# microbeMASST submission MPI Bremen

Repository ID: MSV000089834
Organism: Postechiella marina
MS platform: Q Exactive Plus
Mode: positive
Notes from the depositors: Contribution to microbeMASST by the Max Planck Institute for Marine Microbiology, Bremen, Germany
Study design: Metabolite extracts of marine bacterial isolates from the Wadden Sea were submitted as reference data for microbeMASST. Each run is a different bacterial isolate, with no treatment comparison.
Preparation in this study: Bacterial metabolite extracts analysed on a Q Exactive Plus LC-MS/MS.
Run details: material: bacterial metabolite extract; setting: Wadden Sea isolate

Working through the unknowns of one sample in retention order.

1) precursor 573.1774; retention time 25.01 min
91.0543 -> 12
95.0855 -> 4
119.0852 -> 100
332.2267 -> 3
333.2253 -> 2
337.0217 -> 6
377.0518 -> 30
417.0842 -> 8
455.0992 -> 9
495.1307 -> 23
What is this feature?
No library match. No formula scored well. Mass differences fit C6H6 to 495.1307. Fragments with one fitting formula: 119.0852 C9H11+, 91.0543 C7H7+.

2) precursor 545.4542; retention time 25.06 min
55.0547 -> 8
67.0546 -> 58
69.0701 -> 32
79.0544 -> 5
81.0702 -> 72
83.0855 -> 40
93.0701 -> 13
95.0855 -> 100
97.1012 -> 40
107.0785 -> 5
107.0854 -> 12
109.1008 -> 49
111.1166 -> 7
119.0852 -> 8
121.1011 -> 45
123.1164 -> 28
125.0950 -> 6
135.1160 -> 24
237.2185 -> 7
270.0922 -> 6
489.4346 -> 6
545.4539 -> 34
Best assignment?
Tentative composition C35H61O4+.
Fragment ions: 55.0547: C4H7+ | 67.0546: C5H7+ | 69.0701: C5H9+ | 79.0544: C6H7+ | 81.0702: C6H9+ | 83.0855: C6H11+ | 93.0701: C7H9+ | 95.0855: C7H11+ | 97.1012: C7H13+ | 107.0854: C8H11+ | 109.1008: C8H13+ | 111.1166: C8H15+ | 119.0852: C9H11+ | 121.1011: C9H13+ | 123.1164: C9H15+ | 125.0950: C8H13O+ | 135.1160: C10H15+ | 545.4539: precursor

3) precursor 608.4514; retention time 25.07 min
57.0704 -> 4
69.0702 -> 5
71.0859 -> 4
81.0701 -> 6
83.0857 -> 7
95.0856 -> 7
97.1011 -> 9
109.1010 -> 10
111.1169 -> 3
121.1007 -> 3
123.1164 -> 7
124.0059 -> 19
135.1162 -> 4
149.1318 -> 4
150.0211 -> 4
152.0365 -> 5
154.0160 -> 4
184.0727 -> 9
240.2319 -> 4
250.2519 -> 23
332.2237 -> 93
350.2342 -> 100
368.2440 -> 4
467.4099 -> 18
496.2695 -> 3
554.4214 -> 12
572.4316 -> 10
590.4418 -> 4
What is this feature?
[M+H]+ of C32H65NO7S; a weak lead is RIF-1, CC(C)CCCCCCCCCCC(O)C(=O)NC(CS(=O)(=O)O)C(O)CC(O)CCCCCCCCCC(C)C or something close to it.
Fragment ions: 57.0704: C4H9+ | 69.0702: C5H9+ | 81.0701: C6H9+ | 83.0857: C6H11+ | 95.0856: C7H11+ | 97.1011: C7H13+ | 109.1010: C8H13+ | 123.1164: C9H15+ | 124.0059: C2H6NO3S+ | 149.1318: C11H17+ | 152.0365: C4H10NO3S+ | 240.2319: C15H30NO+ | 250.2519: C17H32N+ | 332.2237: C17H34NO3S+ | 350.2342: C17H36NO4S+ | 467.4099: C29H55O4+ (loss of C3H11NO3S) | 554.4214: C32H60NO4S+ (loss of 3 H2O) | 572.4316: C32H62NO5S+ (loss of 2 H2O) | 590.4418: C32H64NO6S+ (loss of H2O)
Possible structures for C32H65NO7S [M+H]+ (probability): RIF-1, CC(C)CCCCCCCCCCC(O)C(=O)NC(CS(=O)(=O)O)C(O)CC(O)CCCCCCCCCC(C)C (0.21) | not listed (0.79)

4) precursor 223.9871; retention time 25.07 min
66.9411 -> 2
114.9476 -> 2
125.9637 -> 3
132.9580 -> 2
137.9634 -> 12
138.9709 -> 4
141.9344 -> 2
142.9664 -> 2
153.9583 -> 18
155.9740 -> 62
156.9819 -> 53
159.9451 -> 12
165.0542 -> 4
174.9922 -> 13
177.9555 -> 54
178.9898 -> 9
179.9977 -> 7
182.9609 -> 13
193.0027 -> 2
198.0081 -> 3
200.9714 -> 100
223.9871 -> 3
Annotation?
Likely inorganic or metal-containing ion.

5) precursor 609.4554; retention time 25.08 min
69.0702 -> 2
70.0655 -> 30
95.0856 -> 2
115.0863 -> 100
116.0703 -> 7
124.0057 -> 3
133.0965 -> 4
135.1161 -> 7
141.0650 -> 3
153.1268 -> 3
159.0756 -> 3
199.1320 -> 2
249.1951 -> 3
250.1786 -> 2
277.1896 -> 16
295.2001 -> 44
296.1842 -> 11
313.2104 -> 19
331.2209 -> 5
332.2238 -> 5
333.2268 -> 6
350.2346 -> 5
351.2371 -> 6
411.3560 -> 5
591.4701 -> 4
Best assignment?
Tentative composition C32H66NO7S+. What was isolated is the M+1 isotope of that ion.

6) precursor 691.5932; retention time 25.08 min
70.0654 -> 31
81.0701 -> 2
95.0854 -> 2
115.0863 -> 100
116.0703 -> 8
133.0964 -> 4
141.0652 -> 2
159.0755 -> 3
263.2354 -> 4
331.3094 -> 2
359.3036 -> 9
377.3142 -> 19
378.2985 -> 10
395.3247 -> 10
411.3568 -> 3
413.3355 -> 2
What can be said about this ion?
[M+H]+ of C42H78N2O5; a weak lead is CCCCCC=CCC=CCCCCCCCCCC(=O)OC(CCCCCCCC)CCCCCCCC(=O)NC(CCCN)C(=O)O or something close to it.
Fragment ions: 70.0654: C4H8N+ | 115.0863: C5H11N2O+ | 116.0703: C5H10NO2+ | 359.3036: C23H39N2O+ | 377.3142: C23H41N2O2+ | 378.2985: C23H40NO3+ | 395.3247: C23H43N2O3+

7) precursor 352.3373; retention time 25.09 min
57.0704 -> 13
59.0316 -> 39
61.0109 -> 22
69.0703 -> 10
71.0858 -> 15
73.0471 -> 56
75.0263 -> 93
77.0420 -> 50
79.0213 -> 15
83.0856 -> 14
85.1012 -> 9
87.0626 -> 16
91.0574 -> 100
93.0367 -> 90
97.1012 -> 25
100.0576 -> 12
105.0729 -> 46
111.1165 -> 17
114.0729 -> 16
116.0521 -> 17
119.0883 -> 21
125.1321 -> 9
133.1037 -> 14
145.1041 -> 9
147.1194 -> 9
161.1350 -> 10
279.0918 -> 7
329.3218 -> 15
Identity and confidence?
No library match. No formula scored well. Fragments with one fitting formula: 125.1321 C9H17+, 111.1165 C8H15+, 97.1012 C7H13+, 85.1012 C6H13+, 83.0856 C6H11+, 71.0858 C5H11+, 69.0703 C5H9+, 57.0704 C4H9+.

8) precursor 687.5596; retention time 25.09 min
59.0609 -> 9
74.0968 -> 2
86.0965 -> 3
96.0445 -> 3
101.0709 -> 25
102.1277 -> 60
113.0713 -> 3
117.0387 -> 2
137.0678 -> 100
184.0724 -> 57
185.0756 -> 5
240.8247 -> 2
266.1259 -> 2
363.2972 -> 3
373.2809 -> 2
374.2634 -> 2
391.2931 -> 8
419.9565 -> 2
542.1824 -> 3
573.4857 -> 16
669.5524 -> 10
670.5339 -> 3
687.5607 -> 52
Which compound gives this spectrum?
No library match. No formula scored well. Mass differences fit H2O to 669.5524. Fragments with one fitting formula: 102.1277 C6H16N+, 101.0709 C4H9N2O+, 59.0609 C2H7N2+.

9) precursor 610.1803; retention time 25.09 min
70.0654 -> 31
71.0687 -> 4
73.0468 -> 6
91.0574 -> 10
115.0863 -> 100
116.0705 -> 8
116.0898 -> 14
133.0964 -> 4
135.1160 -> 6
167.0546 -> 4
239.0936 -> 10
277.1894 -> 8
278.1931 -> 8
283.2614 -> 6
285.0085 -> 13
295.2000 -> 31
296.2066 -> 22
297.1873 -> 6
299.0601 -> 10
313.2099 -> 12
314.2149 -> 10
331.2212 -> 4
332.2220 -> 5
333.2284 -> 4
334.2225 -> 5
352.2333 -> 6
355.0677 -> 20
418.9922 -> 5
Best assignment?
Likely siloxane background ion. A better scan would help confirm this.

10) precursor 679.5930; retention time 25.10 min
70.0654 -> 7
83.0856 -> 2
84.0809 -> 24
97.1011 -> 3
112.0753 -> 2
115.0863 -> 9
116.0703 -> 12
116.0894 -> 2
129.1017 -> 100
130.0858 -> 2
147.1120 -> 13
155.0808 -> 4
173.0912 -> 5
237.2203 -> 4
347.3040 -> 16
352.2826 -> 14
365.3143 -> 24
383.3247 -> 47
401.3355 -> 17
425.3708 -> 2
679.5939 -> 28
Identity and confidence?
Ion C41H79N2O5+, likely [M+H]+ of C41H78N2O5; structure open. Class: Carboxylic acids and derivatives.
Fragment ions: 70.0654: C4H8N+ | 84.0809: C5H10N+ | 115.0863: C5H11N2O+ | 116.0703: C5H10NO2+ | 129.1017: C6H13N2O+ | 147.1120: C6H15N2O2+ | 155.0808: C7H11N2O2+ | 173.0912: C7H13N2O3+ | 237.2203: C16H29O+ | 347.3040: C22H39N2O+ | 352.2826: C21H38NO3+ | 365.3143: C22H41N2O2+ | 383.3247: C22H43N2O3+ | 401.3355: C22H45N2O4+ | 679.5939: precursor
Possible structures for C41H78N2O5 [M+H]+ (probability): CCCCCCCCCC=CCCCCCCCC(=O)OC(CCCCCCCC)CCCCCCCC(=O)NC(CCCN)C(=O)O (0.12) | CCCCCCCCC=CCCCCCCCC(=O)OC(CCCCCCCCCCCCCCC)CC(=O)NC(CCCN)C(=O)O (in silico) (0.07) | not listed (0.81)

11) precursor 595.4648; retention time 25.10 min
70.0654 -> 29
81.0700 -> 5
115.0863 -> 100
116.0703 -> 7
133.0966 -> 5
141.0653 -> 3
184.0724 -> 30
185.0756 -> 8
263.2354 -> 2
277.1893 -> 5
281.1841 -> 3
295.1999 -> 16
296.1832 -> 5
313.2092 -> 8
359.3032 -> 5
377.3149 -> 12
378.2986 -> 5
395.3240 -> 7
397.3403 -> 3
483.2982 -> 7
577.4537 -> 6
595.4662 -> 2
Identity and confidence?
Ion C34H63N2O6+, likely [M+H]+ of C34H62N2O6; structure open.
Fragment ions: 70.0654: C4H8N+ | 81.0700: C6H9+ | 115.0863: C5H11N2O+ | 116.0703: C5H10NO2+ | 133.0966: C5H13N2O2+ | 184.0724: C9H12O4+• | 277.1893: C16H25N2O2+ | 295.1999: C16H27N2O3+ | 296.1832: C16H26NO4+ | 359.3032: C23H39N2O+ | 377.3149: C23H41N2O2+ | 378.2986: C23H40NO3+ | 395.3240: C23H43N2O3+ | 577.4537: C34H61N2O5+ (loss of H2O) | 595.4662: precursor

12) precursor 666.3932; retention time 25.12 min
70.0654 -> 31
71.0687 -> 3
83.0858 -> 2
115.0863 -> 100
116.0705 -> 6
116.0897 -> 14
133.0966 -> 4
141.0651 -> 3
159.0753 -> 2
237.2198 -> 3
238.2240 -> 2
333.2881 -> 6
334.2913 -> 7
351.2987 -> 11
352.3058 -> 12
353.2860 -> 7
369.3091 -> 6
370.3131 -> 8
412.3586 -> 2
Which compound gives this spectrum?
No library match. No formula scored well. Fragments with one fitting formula: 116.0705 C5H10NO2+, 115.0863 C5H11N2O+, 70.0654 C4H8N+. Possible markers: 70.0654 (proline immonium).

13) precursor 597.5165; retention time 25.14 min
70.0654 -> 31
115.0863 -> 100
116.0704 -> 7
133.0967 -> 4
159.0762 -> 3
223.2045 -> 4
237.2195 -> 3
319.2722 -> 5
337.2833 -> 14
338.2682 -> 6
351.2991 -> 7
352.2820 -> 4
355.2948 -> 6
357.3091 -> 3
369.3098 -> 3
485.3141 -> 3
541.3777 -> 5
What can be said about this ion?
Ion C35H69N2O5+, likely [M+H]+ of C35H68N2O5; structure open. Class: Carboxylic acids and derivatives.
Fragment ions: 70.0654: C4H8N+ | 115.0863: C5H11N2O+ | 116.0704: C5H10NO2+ | 319.2722: C20H35N2O+ | 337.2833: C20H37N2O2+ | 338.2682: C20H36NO3+ | 351.2991: C21H39N2O2+ | 355.2948: C20H39N2O3+
Possible structures for C35H68N2O5 [M+H]+ (probability): CCCCCCCCCCCCC(CC(=O)NC(CCCN)C(=O)O)OC(=O)CCCCCCCCCCCC(C)C (in silico) (0.10) | CC(C)CCCCCCCCCCCC(=O)OC(CCCCCCCCCC(C)C)CC(=O)NC(CCCN)C(=O)O (in silico) (0.05) | CCCCCCCCCCCCCCC(=O)OC(CCCCCCC)CCCCCCC(=O)NC(CCCN)C(=O)O (0.03) | 5-amino-2-(9-undecanoyloxynonadecanoylamino)pentanoic acid, CCCCCCCCCCC(=O)OC(CCCCCCCCCC)CCCCCCCC(=O)NC(CCCN)C(=O)O (0.03) | not listed (0.79)

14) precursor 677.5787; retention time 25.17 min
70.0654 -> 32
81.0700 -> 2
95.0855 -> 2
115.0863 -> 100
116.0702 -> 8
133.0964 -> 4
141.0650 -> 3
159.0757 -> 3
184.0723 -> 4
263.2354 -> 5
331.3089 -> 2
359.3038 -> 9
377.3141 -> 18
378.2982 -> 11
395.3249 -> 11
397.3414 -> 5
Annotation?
Ion C41H77N2O5+, likely [M+H]+ of C41H76N2O5; structure open. Class: Carboxylic acids and derivatives.
Fragment ions: 70.0654: C4H8N+ | 115.0863: C5H11N2O+ | 116.0702: C5H10NO2+ | 133.0964: C5H13N2O2+ | 263.2354: C18H31O+ | 359.3038: C23H39N2O+ | 377.3141: C23H41N2O2+ | 378.2982: C23H40NO3+ | 395.3249: C23H43N2O3+ | 397.3414: C23H45N2O3+
Possible structures for C41H76N2O5 [M+H]+ (probability): CCCCCCCCC=CCCCCCCCC(=O)OC(C=CCCCCCCCC)CCCCCCC(=O)NC(CCCN)C(=O)O (0.06) | CCCCCCCCC=CCCCCCCCC(=O)OC(CCCCCC=CCCCCCCCC)CC(=O)NC(CCCN)C(=O)O (in silico) (0.05) | not listed (0.89)

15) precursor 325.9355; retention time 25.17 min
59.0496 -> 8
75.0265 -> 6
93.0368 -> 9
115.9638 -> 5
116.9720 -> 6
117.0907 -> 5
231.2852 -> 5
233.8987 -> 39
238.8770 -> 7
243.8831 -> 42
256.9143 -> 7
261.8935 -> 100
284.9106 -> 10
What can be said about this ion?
Likely inorganic or metal-containing ion.

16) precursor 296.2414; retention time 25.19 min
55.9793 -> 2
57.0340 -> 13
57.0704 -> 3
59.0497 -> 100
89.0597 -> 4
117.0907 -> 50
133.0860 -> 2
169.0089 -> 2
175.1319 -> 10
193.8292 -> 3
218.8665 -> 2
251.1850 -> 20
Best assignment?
Ion C14H34NO5+, likely [M+NH4]+ of C14H30O5; structure open.
Fragment ions: 57.0340: C3H5O+ | 59.0497: C3H7O+ | 117.0907: C6H13O2+ (loss of C8H21NO3) | 251.1850: C12H27O5+ (loss of C2H7N)
Possible structures for C14H30O5 [M+NH4]+ (probability): CCOCC(C)OCC(C)OCC(C)OCC(C)O (0.27) | 2-[2-[2-(2-ethoxypropoxy)propoxy]propoxy]propan-1-ol, CCOC(C)COC(C)COC(C)COC(C)CO (0.08) | CCOCCCOCCCOCCCOCCCO (in silico) (0.03) | not listed (0.62)

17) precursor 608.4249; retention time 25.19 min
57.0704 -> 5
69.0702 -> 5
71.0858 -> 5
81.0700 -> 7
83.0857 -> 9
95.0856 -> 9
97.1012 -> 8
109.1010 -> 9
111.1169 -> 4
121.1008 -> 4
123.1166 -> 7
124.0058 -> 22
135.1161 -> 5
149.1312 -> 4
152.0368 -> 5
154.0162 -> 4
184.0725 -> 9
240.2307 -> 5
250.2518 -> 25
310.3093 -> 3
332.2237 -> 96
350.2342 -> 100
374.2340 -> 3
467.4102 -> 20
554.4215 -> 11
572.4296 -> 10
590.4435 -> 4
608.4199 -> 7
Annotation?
Tentative composition C31H63NO8P+. Class: Glycerophospholipids.
Fragment ions: 57.0704: C4H9+ | 69.0702: C5H9+ | 71.0858: C5H11+ | 81.0700: C6H9+ | 83.0857: C6H11+ | 95.0856: C7H11+ | 97.1012: C7H13+ | 109.1010: C8H13+ | 123.1166: C9H15+ | 135.1161: C10H15+ | 184.0725: C5H15NO4P+ | 240.2307: C15H30NO+ | 250.2518: C17H32N+ | 467.4102: C29H55O4+ (loss of C2H8NO4P) | 608.4199: precursor

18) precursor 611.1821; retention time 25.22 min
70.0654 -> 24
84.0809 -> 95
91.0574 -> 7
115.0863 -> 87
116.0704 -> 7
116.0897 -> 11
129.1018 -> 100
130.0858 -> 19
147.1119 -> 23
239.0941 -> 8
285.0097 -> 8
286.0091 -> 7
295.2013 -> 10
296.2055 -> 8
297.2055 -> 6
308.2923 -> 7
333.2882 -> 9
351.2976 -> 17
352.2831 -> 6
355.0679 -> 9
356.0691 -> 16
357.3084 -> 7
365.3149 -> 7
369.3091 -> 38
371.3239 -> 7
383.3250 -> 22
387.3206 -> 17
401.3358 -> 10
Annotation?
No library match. No formula scored well. Fragments with one fitting formula: 147.1119 C6H15N2O2+, 116.0704 C5H10NO2+, 115.0863 C5H11N2O+, 84.0809 C5H10N+, 70.0654 C4H8N+. Possible markers: 84.0809 (lysine or pipecolate immonium), 70.0654 (proline immonium).

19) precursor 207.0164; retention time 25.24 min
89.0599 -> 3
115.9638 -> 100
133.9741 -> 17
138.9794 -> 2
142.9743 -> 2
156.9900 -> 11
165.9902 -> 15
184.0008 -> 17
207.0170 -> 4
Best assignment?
Likely inorganic or metal-containing ion.
